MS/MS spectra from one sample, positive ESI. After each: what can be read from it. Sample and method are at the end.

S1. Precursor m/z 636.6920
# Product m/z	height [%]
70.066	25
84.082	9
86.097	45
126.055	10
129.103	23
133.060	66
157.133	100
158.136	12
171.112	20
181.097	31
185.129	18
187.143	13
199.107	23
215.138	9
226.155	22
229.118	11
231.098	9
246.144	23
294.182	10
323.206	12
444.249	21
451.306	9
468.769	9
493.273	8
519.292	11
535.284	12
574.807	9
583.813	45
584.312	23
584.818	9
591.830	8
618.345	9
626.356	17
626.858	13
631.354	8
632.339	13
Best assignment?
Low-mass fragments fit 157.133 C8H17N2O+, 129.103 C6H13N2O+, 126.055 C6H8NO2+, 86.097 C5H12N+. Eluted at 197 s.

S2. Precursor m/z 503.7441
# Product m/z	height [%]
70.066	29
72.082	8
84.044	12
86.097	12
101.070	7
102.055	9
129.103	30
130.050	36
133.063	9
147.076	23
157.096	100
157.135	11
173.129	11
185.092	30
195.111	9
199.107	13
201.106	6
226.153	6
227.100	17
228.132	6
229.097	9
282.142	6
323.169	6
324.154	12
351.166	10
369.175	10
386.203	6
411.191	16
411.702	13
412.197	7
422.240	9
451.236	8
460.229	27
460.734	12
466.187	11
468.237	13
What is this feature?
Low-mass fragments fit 147.076 C5H11N2O3+, 130.050 C5H8NO3+, 129.103 C6H13N2O+, 102.055 C4H8NO2+, 84.044 C4H6NO+, 70.066 C4H8N+. Eluted at 199 s.

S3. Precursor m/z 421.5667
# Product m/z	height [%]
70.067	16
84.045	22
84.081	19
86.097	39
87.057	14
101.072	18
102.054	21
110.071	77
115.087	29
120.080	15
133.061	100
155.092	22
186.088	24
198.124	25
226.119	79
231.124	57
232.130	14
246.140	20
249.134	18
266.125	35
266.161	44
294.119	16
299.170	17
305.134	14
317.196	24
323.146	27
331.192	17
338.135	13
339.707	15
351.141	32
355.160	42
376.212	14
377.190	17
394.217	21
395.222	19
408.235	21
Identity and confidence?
Low-mass fragments fit 155.092 C6H11N4O+, 120.080 C8H10N+, 115.087 C5H11N2O+, 110.071 C5H8N3+, 102.054 C4H8NO2+, 86.097 C5H12N+, 84.081 C5H10N+, 84.045 C4H6NO+. Eluted at 200 s.

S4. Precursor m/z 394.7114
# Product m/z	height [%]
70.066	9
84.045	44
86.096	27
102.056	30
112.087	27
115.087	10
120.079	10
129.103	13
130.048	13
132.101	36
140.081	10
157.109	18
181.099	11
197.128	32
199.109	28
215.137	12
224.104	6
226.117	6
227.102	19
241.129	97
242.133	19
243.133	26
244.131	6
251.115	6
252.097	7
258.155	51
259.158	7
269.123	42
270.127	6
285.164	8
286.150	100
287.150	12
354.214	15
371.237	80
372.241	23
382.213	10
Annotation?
Low-mass fragments fit 157.109 C6H13N4O+, 115.087 C5H11N2O+, 102.056 C4H8NO2+, 86.096 C5H12N+. Eluted at 200 s.

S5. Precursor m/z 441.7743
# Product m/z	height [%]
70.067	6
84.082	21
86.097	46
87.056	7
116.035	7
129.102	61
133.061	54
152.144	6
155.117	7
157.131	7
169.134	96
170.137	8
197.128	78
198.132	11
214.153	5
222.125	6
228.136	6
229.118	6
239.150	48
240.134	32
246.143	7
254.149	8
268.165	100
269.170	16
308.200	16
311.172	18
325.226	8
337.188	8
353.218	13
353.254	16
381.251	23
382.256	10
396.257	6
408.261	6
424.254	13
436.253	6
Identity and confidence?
Low-mass fragments fit 169.134 C9H17N2O+, 87.056 C3H7N2O+. Eluted at 203 s.

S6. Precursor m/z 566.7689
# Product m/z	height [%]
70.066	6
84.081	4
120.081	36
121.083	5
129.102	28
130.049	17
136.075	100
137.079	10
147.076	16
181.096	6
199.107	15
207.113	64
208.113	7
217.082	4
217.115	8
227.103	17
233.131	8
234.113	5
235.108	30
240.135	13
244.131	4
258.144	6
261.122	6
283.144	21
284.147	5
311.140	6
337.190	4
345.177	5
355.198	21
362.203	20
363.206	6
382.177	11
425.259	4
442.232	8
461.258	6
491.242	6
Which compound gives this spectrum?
Low-mass fragments fit 147.076 C5H11N2O3+, 129.102 C6H13N2O+, 120.081 C8H10N+, 70.066 C4H8N+. Eluted at 204 s.

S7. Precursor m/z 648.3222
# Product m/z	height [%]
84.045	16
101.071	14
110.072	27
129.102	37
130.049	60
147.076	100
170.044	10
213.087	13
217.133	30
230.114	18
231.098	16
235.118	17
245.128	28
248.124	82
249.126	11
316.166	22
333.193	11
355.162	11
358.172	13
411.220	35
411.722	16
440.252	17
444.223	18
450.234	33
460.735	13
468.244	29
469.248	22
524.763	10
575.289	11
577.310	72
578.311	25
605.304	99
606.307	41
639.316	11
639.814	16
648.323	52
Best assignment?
Low-mass fragments fit 147.076 C5H11N2O3+, 130.049 C5H8NO3+, 129.102 C6H13N2O+, 110.072 C5H8N3+, 101.071 C4H9N2O+. Eluted at 205 s.

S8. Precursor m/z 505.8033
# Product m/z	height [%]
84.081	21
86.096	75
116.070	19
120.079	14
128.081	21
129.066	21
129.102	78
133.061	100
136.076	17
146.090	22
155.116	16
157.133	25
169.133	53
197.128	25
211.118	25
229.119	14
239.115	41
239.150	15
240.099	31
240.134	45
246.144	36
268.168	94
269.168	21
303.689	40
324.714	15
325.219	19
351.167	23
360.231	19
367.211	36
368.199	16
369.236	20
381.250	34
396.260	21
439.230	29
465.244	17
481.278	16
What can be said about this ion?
Low-mass fragments fit 157.133 C8H17N2O+, 136.076 C8H10NO+, 129.102 C6H13N2O+, 129.066 C5H9N2O2+, 116.070 C5H10NO2+, 86.096 C5H12N+, 84.081 C5H10N+. Eluted at 205 s.

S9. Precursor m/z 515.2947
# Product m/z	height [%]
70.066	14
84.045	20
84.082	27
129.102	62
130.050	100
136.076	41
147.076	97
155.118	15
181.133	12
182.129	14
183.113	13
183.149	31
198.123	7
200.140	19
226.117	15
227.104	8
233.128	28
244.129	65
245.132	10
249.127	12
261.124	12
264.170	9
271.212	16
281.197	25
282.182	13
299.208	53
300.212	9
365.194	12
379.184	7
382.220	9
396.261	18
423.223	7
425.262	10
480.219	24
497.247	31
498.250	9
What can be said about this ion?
Low-mass fragments fit 155.118 C8H15N2O+, 147.076 C5H11N2O3+, 136.076 C8H10NO+, 130.050 C5H8NO3+, 129.102 C6H13N2O+. Eluted at 205 s.

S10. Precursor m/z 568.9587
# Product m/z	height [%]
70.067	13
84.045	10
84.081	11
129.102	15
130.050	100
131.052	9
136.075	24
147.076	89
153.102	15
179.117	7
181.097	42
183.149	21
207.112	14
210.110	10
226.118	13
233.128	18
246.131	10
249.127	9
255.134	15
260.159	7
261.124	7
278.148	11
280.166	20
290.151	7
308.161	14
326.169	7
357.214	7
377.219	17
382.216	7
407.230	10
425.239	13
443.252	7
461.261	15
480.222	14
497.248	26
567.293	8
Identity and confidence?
Low-mass fragments fit 153.102 C8H13N2O+, 147.076 C5H11N2O3+, 136.075 C8H10NO+, 130.050 C5H8NO3+, 129.102 C6H13N2O+, 84.081 C5H10N+. Eluted at 206 s.

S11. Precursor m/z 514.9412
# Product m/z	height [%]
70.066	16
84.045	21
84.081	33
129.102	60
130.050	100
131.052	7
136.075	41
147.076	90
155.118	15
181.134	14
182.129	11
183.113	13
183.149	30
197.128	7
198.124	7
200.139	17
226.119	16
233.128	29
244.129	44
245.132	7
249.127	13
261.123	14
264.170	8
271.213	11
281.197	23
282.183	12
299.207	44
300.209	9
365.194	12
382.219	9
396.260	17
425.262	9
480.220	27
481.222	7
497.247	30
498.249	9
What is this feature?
Low-mass fragments fit 155.118 C8H15N2O+, 147.076 C5H11N2O3+, 136.075 C8H10NO+, 130.050 C5H8NO3+, 129.102 C6H13N2O+, 84.081 C5H10N+, 84.045 C4H6NO+. Eluted at 206 s.

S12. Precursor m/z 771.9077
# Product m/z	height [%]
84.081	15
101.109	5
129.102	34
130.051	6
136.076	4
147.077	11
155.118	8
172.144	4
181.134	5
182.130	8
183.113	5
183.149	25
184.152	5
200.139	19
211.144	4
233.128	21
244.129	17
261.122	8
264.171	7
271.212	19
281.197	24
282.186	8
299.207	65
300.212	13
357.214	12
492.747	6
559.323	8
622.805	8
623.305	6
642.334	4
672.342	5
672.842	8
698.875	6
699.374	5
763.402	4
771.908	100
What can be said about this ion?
Low-mass fragments fit 172.144 C8H18N3O+, 155.118 C8H15N2O+, 136.076 C8H10NO+, 129.102 C6H13N2O+, 84.081 C5H10N+. Eluted at 207 s.

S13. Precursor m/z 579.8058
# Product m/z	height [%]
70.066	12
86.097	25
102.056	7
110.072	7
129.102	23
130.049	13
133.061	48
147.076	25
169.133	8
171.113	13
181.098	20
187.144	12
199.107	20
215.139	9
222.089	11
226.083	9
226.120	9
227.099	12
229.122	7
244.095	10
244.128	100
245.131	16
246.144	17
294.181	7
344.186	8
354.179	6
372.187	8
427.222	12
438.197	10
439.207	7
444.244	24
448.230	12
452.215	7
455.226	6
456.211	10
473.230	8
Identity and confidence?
Low-mass fragments fit 169.133 C9H17N2O+, 147.076 C5H11N2O3+, 86.097 C5H12N+. Eluted at 208 s.

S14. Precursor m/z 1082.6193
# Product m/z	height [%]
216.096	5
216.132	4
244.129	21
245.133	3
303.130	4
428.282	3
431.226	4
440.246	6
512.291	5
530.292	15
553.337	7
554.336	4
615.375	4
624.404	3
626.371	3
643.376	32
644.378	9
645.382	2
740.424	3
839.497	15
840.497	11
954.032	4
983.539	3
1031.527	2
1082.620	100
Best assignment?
[M+H]+ of C48H83N13O15; a weak lead is CC(C)CC(NC(=O)C(NC(=O)C(CCCCN)NC(=O)C(CO)NC(=O)C(CCC(N)=O)NC(=O)C(N)CO)C(C)C)C(=O)N1CCCC1C(=O)NC(C(=O)N1CCCC1C(=O)NC(CCC(N)=O)C(=O)O)C(C)C or something close to it. (p = 0.50). Eluted at 209 s.
Chance of each structure for C48H83N13O15 [M+H]+: CC(C)CC(NC(=O)C(NC(=O)C(CCCCN)NC(=O)C(CO)NC(=O)C(CCC(N)=O)NC(=O)C(N)CO)C(C)C)C(=O)N1CCCC1C(=O)NC(C(=O)N1CCCC1C(=O)NC(CCC(N)=O)C(=O)O)C(C)C 0.16; none of these 0.84
Peak assignments: 244.129 = C10H18N3O4+; 983.539 = C44H75N10O15+ loss of C4H9N3; 1082.620 = C48H84N13O15+ precursor

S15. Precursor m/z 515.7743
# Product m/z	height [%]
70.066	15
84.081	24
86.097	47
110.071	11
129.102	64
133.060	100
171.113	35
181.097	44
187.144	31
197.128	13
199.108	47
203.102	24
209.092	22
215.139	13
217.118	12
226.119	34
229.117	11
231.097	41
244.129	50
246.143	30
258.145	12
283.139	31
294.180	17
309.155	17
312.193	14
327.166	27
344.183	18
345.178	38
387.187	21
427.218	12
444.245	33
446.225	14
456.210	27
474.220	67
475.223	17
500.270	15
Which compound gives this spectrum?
Low-mass fragments fit 171.113 C8H15N2O2+, 110.071 C5H8N3+, 86.097 C5H12N+, 84.081 C5H10N+. Eluted at 209 s.

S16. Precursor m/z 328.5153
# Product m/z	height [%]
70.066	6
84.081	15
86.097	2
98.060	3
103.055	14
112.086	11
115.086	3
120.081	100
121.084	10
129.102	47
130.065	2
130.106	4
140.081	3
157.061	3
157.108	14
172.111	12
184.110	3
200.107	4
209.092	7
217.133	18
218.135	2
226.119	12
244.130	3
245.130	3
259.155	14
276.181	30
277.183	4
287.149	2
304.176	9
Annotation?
Low-mass fragments fit 120.081 C8H10N+, 112.086 C5H10N3+, 103.055 C8H7+, 84.081 C5H10N+. Eluted at 210 s.

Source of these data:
Species: Bos taurus (cow) with fermenting bacteria
Instrument: maXis
Study design: Metabolite profiling of commercial and homemade yogurts, milk with yogurt culture, and organic milk from a food metabolomics class project. Samples differ by product type and brand, with a few runs of solvent blanks and standards.
Brand: Sun Valley Dairy
Method: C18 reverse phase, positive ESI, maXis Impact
Material: yogurt
Extract: ethanol-water (19:1)
Dataset: Sytem wide MS class 2018 Food group 4 milk yogurt
MassIVE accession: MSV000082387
